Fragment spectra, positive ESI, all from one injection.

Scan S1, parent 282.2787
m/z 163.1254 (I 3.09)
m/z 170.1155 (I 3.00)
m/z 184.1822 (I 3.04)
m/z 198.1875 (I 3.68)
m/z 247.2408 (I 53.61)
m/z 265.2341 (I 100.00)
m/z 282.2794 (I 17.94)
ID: Ion formula probably C18H36NO+. Some main peaks are unassigned, so the spectrum may be mixed. Eluted at 41.7 min.

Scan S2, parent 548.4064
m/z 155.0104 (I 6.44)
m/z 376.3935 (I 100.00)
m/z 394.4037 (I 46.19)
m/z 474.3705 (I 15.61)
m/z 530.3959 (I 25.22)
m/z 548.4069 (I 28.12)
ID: Precursor loses H2O to 530.3959. Formula candidates: C29H59NO6P+ 0.90. If right, neutral C29H58NO6P, [M+H]+. Assuming C29H59NO6P+: fragment formulas: 530.3959 C29H57NO5P+, 474.3705 C26H53NO4P+, 394.4037 C26H52NO+, 376.3935 C26H50N+, 155.0104 C3H8O5P+. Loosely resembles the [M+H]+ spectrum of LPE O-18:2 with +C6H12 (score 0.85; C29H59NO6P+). Eluted at 41.8 min.

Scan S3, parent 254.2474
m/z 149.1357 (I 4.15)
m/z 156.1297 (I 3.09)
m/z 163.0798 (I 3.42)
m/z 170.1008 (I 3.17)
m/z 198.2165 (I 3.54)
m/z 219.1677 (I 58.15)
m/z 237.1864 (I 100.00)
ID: The ion is C16H32NO+. This scan alone may not settle the call. Some main peaks are unassigned, so the spectrum may be mixed. Eluted at 42.1 min.

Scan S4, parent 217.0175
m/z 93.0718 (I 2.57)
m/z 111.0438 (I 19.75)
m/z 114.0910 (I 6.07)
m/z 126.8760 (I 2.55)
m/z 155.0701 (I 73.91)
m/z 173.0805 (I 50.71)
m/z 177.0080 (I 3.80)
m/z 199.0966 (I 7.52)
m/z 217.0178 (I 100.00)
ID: Low-mass fragments fit 111.0438 C6H7O2+. Eluted at 42.1 min.

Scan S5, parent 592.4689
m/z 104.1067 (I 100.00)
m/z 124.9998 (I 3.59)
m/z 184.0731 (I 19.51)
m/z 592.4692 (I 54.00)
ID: C32H67NO6P+; most likely C32H66NO6P as [M+H]+. No structure assigned. (p = 0.98). Eluted at 42.5 min.
Annotated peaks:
  m/z 592.4692 precursor
  m/z 184.0731 C5H15NO4P+
  m/z 104.1067 C5H14NO+

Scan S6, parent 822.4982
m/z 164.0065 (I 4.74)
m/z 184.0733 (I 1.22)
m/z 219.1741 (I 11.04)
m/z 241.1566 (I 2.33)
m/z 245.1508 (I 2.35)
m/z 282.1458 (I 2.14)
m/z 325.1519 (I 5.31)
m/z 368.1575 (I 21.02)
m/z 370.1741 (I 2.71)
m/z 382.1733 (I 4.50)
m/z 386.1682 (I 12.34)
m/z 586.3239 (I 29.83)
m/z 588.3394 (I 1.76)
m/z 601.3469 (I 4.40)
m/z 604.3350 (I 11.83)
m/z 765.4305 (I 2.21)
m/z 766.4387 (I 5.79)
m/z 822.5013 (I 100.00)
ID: C48H69N3NaO7+; most likely C48H69N3O7 as [M+Na]+. No structure assigned. (p = 0.89). Eluted at 42.5 min.
Annotated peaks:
  m/z 822.5013 precursor
  m/z 766.4387 C44H61N3NaO7+ (loss of C4H8)
  m/z 588.3394 C33H47N3NaO5+
  m/z 586.3239 C33H45N3NaO5+
  m/z 386.1682 C18H25N3NaO5+
  m/z 382.1733 C19H25N3NaO4+
  m/z 370.1741 C18H25N3NaO4+
  m/z 368.1575 C18H23N3NaO4+
  m/z 325.1519 C17H22N2NaO3+
  m/z 282.1458 C16H21NNaO2+
  m/z 245.1508 C14H22NaO2+
  m/z 241.1566 C15H22NaO+
  m/z 219.1741 C15H23O+
  m/z 184.0733 C10H11NNaO+
  m/z 164.0065 C4H3N3NaO3+
Possible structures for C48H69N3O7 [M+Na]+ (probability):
  7% CC(C)(C)c1cc(Cn2c(=O)n(Cc3cc(C(C)(C)C)c(O)c(C(C)(C)C)c3)c(=O)n(Cc3cc(C(C)(C)C)c(O)c(C(C)(C)CO)c3)c2=O)cc(C(C)(C)C)c1O (in silico)
  4% CC(C)(C)c1cc(Cn2c(=O)n(Cc3cc(C(C)(C)C)c(O)c(C(C)(C)C)c3)c(=O)n(C(O)c3cc(C(C)(C)C)c(O)c(C(C)(C)C)c3)c2=O)cc(C(C)(C)C)c1O (in silico)
  4% CC(C)(C)c1cc(Cn2c(=O)n(Cc3cc(C(C)(C)C)c(O)c(C(C)(C)C)c3)c(=O)n(Cc3cc(C(C)(C)C)c(O)c(C(C)(C)C)c3O)c2=O)cc(C(C)(C)C)c1O (in silico)
  85% something else

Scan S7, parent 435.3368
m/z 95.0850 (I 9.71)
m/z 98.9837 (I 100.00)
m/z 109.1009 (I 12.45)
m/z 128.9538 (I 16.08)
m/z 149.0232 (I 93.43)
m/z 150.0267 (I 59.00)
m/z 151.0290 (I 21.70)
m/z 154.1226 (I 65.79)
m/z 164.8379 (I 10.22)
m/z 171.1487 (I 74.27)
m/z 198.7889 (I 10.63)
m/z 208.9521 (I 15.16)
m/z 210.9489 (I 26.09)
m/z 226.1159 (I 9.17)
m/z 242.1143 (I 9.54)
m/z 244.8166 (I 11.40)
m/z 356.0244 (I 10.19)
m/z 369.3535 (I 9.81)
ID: Low-mass fragments fit 171.1487 C9H19N2O+, 154.1226 C9H16NO+, 109.1009 C8H13+, 95.0850 C7H11+. Eluted at 42.6 min.

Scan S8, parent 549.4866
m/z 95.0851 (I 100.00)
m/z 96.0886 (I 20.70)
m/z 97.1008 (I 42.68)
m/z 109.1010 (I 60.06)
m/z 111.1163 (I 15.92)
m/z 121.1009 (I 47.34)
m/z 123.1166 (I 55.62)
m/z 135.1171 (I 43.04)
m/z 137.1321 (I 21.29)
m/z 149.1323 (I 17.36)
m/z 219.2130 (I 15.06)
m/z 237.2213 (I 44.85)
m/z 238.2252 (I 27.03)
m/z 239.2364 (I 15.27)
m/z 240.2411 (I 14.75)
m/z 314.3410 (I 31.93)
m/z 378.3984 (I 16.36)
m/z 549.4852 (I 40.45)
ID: C35H65O4+; most likely C35H66O5 as [M+H-H2O]+. No structure assigned. (p = 0.87). Eluted at 42.6 min.
Annotated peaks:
  m/z 549.4852 precursor
  m/z 239.2364 C16H31O+
  m/z 237.2213 C16H29O+
  m/z 149.1323 C11H17+
  m/z 137.1321 C10H17+
  m/z 135.1171 C10H15+
  m/z 123.1166 C9H15+
  m/z 121.1009 C9H13+
  m/z 111.1163 C8H15+
  m/z 109.1010 C8H13+
  m/z 97.1008 C7H13+
  m/z 95.0851 C7H11+

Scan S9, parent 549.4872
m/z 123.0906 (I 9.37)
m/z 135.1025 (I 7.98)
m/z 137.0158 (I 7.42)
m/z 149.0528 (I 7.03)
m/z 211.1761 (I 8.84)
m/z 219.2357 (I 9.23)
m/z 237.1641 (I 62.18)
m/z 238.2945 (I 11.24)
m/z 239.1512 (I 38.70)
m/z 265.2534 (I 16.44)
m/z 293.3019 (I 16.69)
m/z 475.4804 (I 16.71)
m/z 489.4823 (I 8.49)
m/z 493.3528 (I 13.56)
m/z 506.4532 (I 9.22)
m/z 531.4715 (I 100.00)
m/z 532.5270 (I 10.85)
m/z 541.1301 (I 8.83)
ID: The ion is C35H65O4+. This scan alone may not settle the call. Eluted at 42.8 min.

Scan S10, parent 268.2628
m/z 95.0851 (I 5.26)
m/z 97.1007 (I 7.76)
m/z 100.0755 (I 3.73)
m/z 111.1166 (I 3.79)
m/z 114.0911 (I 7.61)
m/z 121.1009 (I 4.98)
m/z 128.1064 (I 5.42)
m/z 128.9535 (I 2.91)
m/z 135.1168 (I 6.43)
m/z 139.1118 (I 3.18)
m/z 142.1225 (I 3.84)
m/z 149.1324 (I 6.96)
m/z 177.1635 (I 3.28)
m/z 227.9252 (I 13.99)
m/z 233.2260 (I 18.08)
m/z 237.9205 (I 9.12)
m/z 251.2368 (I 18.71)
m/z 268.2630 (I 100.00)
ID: Probably FA 17:1 amide, C17H33NO, as [M+H]+. (p = 0.78). Eluted at 43.6 min.
Annotated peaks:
  m/z 268.2630 precursor
  m/z 251.2368 C17H31O+ (loss of NH3)
  m/z 233.2260 C17H29+ (loss of H2O + NH3)
  m/z 142.1225 C8H16NO+
  m/z 139.1118 C9H15O+
  m/z 135.1168 C10H15+
  m/z 128.1064 C7H14NO+
  m/z 121.1009 C9H13+
  m/z 114.0911 C6H12NO+
  m/z 111.1166 C8H15+
  m/z 100.0755 C5H10NO+
  m/z 97.1007 C7H13+
  m/z 95.0851 C7H11+

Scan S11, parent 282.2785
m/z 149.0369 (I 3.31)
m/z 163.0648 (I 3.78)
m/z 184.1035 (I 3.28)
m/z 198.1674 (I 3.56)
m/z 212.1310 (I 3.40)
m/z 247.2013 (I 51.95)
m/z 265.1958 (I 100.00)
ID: The ion is C18H36NO+. This scan alone may not settle the call. Some main peaks are unassigned, so the spectrum may be mixed. Eluted at 43.8 min.

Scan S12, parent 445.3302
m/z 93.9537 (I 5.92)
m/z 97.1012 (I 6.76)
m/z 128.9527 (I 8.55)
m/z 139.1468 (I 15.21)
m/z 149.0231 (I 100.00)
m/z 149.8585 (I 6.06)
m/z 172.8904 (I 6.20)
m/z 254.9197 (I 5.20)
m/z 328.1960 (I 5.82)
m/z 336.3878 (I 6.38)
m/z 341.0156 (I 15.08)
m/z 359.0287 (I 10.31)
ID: Ion formula probably C28H45O4+. This scan alone may not settle the call. (p = 0.88). Eluted at 43.9 min.
Annotated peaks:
  m/z 149.0231 C8H5O3+
  m/z 97.1012 C7H13+
Possible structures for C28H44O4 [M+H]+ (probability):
  9% CCCCCCC=CCCOC(=O)c1ccccc1C(=O)OCCCCCCCCCC (in silico)
  3% CC1CCC(C(C)C)C(OC(=O)C2=CCC(C(=O)OC3CC(C)CCC3C(C)C)=CC2)C1
  88% something else

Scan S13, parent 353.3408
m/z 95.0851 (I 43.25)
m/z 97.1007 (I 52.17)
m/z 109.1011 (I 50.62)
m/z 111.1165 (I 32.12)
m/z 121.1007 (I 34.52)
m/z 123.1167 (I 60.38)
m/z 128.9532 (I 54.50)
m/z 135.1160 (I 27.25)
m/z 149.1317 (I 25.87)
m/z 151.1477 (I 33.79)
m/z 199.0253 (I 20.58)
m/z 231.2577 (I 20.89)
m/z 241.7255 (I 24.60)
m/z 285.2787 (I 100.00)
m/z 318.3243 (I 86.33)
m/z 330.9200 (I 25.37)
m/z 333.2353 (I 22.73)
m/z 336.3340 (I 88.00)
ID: C23H45O2+; most likely C23H44O2 as [M+H]+. No structure assigned. (p = 0.84). Eluted at 44.0 min.
Annotated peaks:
  m/z 285.2787 C18H37O2+ (loss of C5H8)
  m/z 151.1477 C11H19+
  m/z 149.1317 C11H17+
  m/z 135.1160 C10H15+
  m/z 123.1167 C9H15+
  m/z 121.1007 C9H13+
  m/z 111.1165 C8H15+
  m/z 109.1011 C8H13+
  m/z 97.1007 C7H13+
  m/z 95.0851 C7H11+

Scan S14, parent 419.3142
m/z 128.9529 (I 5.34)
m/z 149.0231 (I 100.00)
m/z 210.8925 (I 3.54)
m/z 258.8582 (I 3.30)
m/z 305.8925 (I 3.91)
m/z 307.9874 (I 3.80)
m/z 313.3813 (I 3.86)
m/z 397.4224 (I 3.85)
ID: C26H43O4+; most likely C26H42O4 as [M+H]+. No structure assigned. (p = 0.88). Eluted at 44.0 min.
Annotated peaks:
  m/z 149.0231 C8H5O3+
Possible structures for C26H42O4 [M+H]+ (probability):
  20% Diisononyl phthalate, CC(C)CCCCCCOC(=O)c1ccccc1C(=O)OCCCCCCC(C)C
  5% Octyl decyl phthalate, CCCCCCCCCCOC(=O)c1ccccc1C(=O)OCCCCCCCC
  4% 2-O-(5-methylhexyl) 1-O-undecyl benzene-1,2-dicarboxylate, CCCCCCCCCCCOC(=O)c1ccccc1C(=O)OCCCCC(C)C
  4% Dinonyl phthalate, CCCCCCCCCOC(=O)c1ccccc1C(=O)OCCCCCCCCC
  4% 1-O-dodecyl 2-O-(4-methylpentyl) benzene-1,2-dicarboxylate, CCCCCCCCCCCCOC(=O)c1ccccc1C(=O)OCCCC(C)C
  63% something else

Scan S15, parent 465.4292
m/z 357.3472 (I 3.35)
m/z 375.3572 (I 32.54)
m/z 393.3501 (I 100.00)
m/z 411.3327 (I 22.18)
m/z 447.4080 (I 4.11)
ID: Ion formula probably C30H57O3+. Another ion of the same compound would help confirm this. Some main peaks are unassigned, so the spectrum may be mixed. Eluted at 44.9 min.

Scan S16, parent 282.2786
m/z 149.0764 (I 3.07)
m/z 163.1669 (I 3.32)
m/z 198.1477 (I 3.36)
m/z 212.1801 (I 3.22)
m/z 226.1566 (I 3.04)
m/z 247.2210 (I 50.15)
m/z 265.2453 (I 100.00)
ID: Ion formula probably C18H36NO+. Some main peaks are unassigned, so the spectrum may be mixed. Eluted at 44.9 min.

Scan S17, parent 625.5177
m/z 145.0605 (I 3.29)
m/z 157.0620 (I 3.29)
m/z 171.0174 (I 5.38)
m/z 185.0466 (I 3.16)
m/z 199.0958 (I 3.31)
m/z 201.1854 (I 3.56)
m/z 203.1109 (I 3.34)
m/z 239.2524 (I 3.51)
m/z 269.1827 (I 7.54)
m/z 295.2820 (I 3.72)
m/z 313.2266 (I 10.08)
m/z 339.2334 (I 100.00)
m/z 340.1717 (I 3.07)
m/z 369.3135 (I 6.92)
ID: The ion is C41H69O4+. This scan alone may not settle the call. Eluted at 45.0 min.

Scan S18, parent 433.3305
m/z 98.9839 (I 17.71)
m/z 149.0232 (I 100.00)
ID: Ion formula probably C27H45O4+. (p = 0.58). Eluted at 45.3 min.
Annotated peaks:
  m/z 149.0232 C8H5O3+
Possible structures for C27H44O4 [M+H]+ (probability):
  16% 2-O-decyl 1-O-nonyl benzene-1,2-dicarboxylate, CCCCCCCCCCOC(=O)c1ccccc1C(=O)OCCCCCCCCC
  84% something else

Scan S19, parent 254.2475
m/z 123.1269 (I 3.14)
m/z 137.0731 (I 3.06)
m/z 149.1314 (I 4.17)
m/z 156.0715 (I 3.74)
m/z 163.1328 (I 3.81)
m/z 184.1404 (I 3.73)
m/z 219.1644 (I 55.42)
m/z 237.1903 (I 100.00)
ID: The ion is C16H32NO+. This scan alone may not settle the call. Some main peaks are unassigned, so the spectrum may be mixed. Eluted at 45.4 min.

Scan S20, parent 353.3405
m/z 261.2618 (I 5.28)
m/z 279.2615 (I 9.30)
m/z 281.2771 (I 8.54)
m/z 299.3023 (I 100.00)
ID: Ion formula probably C23H45O2+. This scan alone may not settle the call. Eluted at 45.5 min.

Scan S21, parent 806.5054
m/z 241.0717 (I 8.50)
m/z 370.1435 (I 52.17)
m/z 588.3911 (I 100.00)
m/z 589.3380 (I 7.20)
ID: C48H69N3NaO6+; most likely C48H69N3O6 as [M+Na]+. No structure assigned. Class: Benzene and substituted derivatives. This scan alone may not settle the call. (p = 0.75). Eluted at 45.6 min.
Annotated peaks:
  m/z 589.3380 C37H46N2NaO3+
  m/z 588.3911 C38H51N3NaO+
  m/z 370.1435 C24H20NO3+
Possible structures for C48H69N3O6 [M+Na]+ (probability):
  30% Irganox 3114, CC(C)(C)c1cc(Cn2c(=O)n(Cc3cc(C(C)(C)C)c(O)c(C(C)(C)C)c3)c(=O)n(Cc3cc(C(C)(C)C)c(O)c(C(C)(C)C)c3)c2=O)cc(C(C)(C)C)c1O
  70% something else

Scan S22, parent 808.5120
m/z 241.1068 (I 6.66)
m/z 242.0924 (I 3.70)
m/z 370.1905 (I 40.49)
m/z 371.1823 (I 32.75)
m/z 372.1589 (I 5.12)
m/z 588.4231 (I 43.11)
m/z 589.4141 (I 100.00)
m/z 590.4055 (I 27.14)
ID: Ion formula probably C48H69N3NaO6+. The selected precursor is its M+2 isotope peak. (p = 0.55). Eluted at 45.7 min.

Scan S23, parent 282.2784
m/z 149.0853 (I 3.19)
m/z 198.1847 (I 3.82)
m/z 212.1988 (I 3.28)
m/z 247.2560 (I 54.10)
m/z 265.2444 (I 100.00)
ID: The ion is C18H36NO+. This scan alone may not settle the call. Some main peaks are unassigned, so the spectrum may be mixed. Eluted at 46.0 min.

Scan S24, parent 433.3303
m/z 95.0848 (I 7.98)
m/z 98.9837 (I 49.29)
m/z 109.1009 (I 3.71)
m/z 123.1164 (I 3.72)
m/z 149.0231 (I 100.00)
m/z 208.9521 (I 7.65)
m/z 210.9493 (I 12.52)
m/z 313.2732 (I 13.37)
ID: Ion formula probably C27H45O4+. (p = 0.58). Eluted at 46.6 min.
Annotated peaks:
  m/z 313.2732 C19H37O3+
  m/z 149.0231 C8H5O3+
  m/z 95.0848 C7H11+
Possible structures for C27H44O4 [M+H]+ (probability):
  16% 2-O-decyl 1-O-nonyl benzene-1,2-dicarboxylate, CCCCCCCCCCOC(=O)c1ccccc1C(=O)OCCCCCCCCC
  84% something else

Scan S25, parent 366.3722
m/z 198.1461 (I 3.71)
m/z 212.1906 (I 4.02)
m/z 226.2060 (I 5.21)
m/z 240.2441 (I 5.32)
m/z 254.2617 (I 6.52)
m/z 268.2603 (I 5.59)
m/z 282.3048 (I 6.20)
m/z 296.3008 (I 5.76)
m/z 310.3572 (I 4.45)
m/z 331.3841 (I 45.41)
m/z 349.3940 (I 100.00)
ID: Ion formula probably C24H48NO+. This scan alone may not settle the call. Some main peaks are unassigned, so the spectrum may be mixed. Eluted at 46.8 min.

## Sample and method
Species: Homo sapiens
Instrument: LTQ Orbitrap Velos
Material: Calu-3 2B4 cells
Time: 12 hours
Method: lipidomics, positive mode
Treatment: MERS-CoV delta35 mutant infection
Title: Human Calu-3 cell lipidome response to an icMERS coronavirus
